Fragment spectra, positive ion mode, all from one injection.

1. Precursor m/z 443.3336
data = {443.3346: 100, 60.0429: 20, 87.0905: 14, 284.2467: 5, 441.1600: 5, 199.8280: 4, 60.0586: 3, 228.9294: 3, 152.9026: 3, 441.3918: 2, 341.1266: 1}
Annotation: Ion formula probably C23H48NaO6+. A better scan would help confirm this. Retention time: 374 s.

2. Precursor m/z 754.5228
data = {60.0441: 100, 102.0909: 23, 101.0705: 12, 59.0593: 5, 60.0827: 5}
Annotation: Small ions: 101.0705 C4H9N2O+, 60.0441 C2H6NO+, 59.0593 C2H7N2+. Retention time: 404 s.

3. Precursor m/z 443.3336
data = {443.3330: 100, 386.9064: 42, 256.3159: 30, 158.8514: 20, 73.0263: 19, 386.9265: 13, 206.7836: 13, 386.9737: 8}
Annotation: Ion formula probably C23H48NaO6+. A better scan would help confirm this. Retention time: 415 s.

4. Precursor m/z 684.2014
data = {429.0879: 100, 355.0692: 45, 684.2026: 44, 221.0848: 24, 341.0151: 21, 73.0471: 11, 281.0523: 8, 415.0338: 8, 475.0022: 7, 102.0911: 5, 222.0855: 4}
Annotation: Likely siloxane background ion. Retention time: 422 s.

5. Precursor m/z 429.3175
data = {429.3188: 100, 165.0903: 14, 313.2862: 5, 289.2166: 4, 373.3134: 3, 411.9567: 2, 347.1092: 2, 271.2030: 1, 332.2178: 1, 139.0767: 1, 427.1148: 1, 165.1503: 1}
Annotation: Ion formula probably C22H46NaO6+. A better scan would help confirm this. Retention time: 417 s.
Fragment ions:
  165.0903 C10H13O2+
  429.3188 precursor

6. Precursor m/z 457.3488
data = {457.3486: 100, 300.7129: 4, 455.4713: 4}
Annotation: Ion formula probably C24H50NaO6+. A better scan would help confirm this. Retention time: 395 s.

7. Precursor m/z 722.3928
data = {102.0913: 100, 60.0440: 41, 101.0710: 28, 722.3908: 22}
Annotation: Small ions: 101.0710 C4H9N2O+, 60.0440 C2H6NO+. Retention time: 369 s.

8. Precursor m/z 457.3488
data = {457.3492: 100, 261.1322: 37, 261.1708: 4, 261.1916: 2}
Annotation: Ion formula probably C24H50NaO6+. A better scan would help confirm this. Retention time: 413 s.

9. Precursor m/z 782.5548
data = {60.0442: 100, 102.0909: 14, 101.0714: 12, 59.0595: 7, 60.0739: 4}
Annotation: Small ions: 101.0714 C4H9N2O+, 60.0442 C2H6NO+, 59.0595 C2H7N2+. Retention time: 422 s.

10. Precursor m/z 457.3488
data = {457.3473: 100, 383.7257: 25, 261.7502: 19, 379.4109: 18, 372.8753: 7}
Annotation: Ion formula probably C24H50NaO6+. A better scan would help confirm this. Retention time: 409 s.

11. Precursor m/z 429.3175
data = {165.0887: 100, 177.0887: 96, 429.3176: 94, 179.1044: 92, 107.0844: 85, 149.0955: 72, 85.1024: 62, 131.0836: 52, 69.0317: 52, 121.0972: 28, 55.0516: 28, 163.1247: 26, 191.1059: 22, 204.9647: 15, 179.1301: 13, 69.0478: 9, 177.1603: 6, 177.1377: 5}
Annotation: Ion formula probably C22H46NaO6+. A better scan would help confirm this. Retention time: 415 s.
Fragment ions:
  69.0317 C2H6NaO+
  107.0844 C8H11+
  149.0955 C10H13O+
  429.3176 precursor

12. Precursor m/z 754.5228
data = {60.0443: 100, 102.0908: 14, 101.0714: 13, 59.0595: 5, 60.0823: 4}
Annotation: Small ions: 101.0714 C4H9N2O+, 60.0443 C2H6NO+, 59.0595 C2H7N2+. Retention time: 397 s.

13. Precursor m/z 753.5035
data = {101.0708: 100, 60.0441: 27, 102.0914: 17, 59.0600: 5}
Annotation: Small ions: 101.0708 C4H9N2O+, 60.0441 C2H6NO+. Retention time: 405 s.

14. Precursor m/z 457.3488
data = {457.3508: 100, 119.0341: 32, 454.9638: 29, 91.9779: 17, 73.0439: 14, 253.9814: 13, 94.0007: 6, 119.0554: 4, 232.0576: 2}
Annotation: Ion formula probably C24H50NaO6+. A better scan would help confirm this. Retention time: 399 s.

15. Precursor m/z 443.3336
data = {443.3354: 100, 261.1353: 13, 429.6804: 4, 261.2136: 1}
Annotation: Ion formula probably C23H48NaO6+. A better scan would help confirm this. Retention time: 396 s.

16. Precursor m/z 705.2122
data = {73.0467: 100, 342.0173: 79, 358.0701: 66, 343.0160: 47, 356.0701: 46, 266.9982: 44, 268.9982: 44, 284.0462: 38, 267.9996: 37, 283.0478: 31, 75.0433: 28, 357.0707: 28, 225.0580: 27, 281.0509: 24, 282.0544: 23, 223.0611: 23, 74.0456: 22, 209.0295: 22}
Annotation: Likely siloxane background ion. A better scan would help confirm this. Retention time: 392 s.

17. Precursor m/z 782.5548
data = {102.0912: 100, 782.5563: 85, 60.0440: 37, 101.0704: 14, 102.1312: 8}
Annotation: Small ions: 101.0704 C4H9N2O+, 60.0440 C2H6NO+. Retention time: 421 s.

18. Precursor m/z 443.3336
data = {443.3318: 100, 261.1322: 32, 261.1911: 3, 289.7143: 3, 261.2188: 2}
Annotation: Ion formula probably C23H48NaO6+. A better scan would help confirm this. Retention time: 390 s.

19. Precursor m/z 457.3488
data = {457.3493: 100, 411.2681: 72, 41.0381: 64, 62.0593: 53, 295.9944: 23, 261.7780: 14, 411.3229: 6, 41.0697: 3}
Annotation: Ion formula probably C24H50NaO6+. A better scan would help confirm this. Retention time: 411 s.

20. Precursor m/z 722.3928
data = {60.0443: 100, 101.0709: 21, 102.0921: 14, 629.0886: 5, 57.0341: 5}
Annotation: Small ions: 102.0921 C5H12NO+, 101.0709 C4H9N2O+, 60.0443 C2H6NO+. Retention time: 370 s.

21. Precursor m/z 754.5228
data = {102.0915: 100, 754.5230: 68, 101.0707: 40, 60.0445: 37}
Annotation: Small ions: 101.0707 C4H9N2O+, 60.0445 C2H6NO+. Retention time: 402 s.

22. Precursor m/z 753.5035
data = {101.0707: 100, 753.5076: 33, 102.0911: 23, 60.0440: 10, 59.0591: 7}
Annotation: Small ions: 101.0707 C4H9N2O+, 60.0440 C2H6NO+, 59.0591 C2H7N2+. Retention time: 405 s.

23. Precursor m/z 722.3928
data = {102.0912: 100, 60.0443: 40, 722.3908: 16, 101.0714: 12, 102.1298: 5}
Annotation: Small ions: 101.0714 C4H9N2O+, 60.0443 C2H6NO+. Retention time: 370 s.

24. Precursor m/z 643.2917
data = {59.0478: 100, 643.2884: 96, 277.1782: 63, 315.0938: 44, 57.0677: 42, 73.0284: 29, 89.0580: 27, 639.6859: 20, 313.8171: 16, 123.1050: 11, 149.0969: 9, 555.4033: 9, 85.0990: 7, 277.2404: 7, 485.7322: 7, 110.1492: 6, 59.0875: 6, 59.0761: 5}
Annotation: Small ions: 149.0969 C10H13O+, 73.0284 C3H5O2+, 59.0478 C3H7O+. Retention time: 370 s.

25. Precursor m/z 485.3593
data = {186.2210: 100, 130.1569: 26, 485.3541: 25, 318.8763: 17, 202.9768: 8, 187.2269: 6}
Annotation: The ion is C29H50NaO4+. This ion alone may not settle the call. Much of the strong signal is not assigned to this ion. Retention time: 382 s.

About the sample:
Sample origin: Thapsia garganica
Preparation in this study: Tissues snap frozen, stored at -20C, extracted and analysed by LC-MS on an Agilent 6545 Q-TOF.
Dataset: Thapsia Chemical Defense
